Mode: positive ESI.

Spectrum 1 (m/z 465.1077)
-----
157.9671|12
223.0604|23 = C9H13F2O2S+
225.0418|22
226.0417|18
227.0232|11
227.0553|14 = C8H13F2O3S+
245.8905|17
274.9117|10
283.0005|13
285.0123|12
293.0362|11
299.0617|100
300.0727|13
301.0606|22
340.2205|13
341.0177|10
349.8817|12
355.0755|12
-----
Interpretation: Ion formula probably C22H20F3N2O4S+. A better scan would help confirm this. RT = 6.7 min

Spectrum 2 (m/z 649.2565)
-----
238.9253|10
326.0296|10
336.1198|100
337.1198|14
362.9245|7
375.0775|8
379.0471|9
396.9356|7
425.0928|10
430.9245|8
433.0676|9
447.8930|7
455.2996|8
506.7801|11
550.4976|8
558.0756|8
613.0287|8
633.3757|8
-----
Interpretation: Candidate ion formulas, none certain: C26H41N4O15+ (52% of fragment height). RT = 5.6 min

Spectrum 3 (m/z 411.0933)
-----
209.0307|55
211.0112|21
224.0662|48 = C10H10F3NNa+
225.0437|100
226.0457|64
227.0439|68 = C12H7N2O3+
228.0399|95 = C11H7F3O2+•
229.0137|31
250.9844|19
283.0479|40
285.0359|35 = C16H7F2O3+
300.0681|22
301.0595|100 = C16H10N2NaO3+
302.0630|23
303.0777|31 = C18H13FNaO2+
371.0288|15
391.8571|18
411.0917|98 = precursor
-----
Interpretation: Ion formula probably C20H15F3N2NaO3+. Another ion of the same compound would help confirm this. RT = 7.1 min

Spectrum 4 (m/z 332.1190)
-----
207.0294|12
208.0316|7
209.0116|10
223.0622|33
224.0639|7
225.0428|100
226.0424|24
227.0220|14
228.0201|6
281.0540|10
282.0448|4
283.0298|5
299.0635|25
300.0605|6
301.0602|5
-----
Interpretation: Reads as siloxane background ion. RT = 6.2 min

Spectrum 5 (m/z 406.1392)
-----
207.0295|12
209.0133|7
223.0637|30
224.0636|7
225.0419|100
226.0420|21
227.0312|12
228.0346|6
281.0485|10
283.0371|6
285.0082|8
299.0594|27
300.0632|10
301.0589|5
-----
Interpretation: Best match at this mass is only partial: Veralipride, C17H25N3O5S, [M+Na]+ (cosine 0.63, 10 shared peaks). RT = 7.1 min

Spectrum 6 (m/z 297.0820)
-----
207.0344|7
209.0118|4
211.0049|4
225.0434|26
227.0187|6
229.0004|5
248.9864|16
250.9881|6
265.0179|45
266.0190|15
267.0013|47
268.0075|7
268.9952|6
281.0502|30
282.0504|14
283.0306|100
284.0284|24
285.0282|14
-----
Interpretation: Reads as siloxane background ion. A better scan would help confirm this. RT = 6.2 min

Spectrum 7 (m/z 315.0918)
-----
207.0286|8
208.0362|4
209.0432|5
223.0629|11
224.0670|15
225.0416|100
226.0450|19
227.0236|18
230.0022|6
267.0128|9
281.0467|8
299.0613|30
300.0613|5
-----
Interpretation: Reads as siloxane background ion. RT = 6.2 min

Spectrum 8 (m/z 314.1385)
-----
184.1121|6 = C13H14N+
212.1067|11 = C14H14NO+
268.0959|100 = C16H14NO3+
269.0997|19
286.1078|22 = C16H16NO4+
-----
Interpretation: [M+H]+ of C18H19NO4, probably Coumarin 314, CCOC(=O)c1cc2cc3c4c(c2oc1=O)CCCN4CCC3. RT = 5.6 min.
Structure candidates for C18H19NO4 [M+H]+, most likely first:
Coumarin 314, CCOC(=O)c1cc2cc3c4c(c2oc1=O)CCCN4CCC3, p=0.89
other, p=0.11

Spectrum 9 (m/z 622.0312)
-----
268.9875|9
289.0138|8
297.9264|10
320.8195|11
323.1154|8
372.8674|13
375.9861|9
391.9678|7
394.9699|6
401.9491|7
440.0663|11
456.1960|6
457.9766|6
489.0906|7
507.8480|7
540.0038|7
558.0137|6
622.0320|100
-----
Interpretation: Losses from the precursor: CH2O2 + H2O to 558.0137, C12H20O10 to 297.9264. RT = 6.0 min

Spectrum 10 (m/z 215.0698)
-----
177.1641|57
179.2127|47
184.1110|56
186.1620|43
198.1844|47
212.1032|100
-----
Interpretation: Ion formula probably C13H11O3+. Some main peaks are unassigned, so the spectrum may be mixed. RT = 5.6 min

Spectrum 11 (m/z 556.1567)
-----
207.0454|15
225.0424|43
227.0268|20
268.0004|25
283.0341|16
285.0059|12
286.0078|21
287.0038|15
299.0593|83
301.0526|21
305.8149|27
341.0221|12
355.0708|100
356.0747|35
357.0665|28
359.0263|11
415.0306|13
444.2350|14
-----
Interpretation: Reads as siloxane background ion. A better scan would help confirm this. RT = 7.5 min

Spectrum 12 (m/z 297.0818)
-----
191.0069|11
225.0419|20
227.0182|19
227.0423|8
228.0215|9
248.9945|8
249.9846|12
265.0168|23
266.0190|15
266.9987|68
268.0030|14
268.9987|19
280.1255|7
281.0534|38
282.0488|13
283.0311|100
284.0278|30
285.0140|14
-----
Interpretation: Reads as siloxane background ion. A better scan would help confirm this. RT = 7.1 min

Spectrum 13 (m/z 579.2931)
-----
278.9190|11
301.1404|100 = C16H22NaO4+
306.7608|13
337.1027|10 = C18H18NaO5+
344.1836|5
350.2778|22
350.9789|10
356.8277|9
390.8797|5
395.4775|15
422.3036|6
426.9921|7
427.8517|14
431.2021|9 = C22H32NaO7+
432.8470|12
463.2728|6
-----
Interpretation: Ion formula probably C32H44NaO8+. RT = 7.0 min

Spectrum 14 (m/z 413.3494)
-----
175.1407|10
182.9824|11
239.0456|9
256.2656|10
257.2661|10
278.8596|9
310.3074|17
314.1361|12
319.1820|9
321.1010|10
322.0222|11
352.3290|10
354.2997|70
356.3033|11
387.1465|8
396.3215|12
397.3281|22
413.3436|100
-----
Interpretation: Candidate ion formulas, none certain: C22H45N4O3+ (34% of fragment height). RT = 6.4 min

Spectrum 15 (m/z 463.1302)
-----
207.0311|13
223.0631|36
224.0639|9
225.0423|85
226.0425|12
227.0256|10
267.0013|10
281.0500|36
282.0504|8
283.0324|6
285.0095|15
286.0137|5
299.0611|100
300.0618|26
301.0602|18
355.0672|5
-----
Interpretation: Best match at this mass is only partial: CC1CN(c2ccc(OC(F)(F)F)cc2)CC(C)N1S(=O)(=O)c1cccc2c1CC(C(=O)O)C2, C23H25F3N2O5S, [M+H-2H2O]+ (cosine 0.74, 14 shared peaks). RT = 7.8 min

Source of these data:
MS platform: maXis
Method: C18 reversed phase, ESI, maXis Q-TOF
Run type: blank
Study: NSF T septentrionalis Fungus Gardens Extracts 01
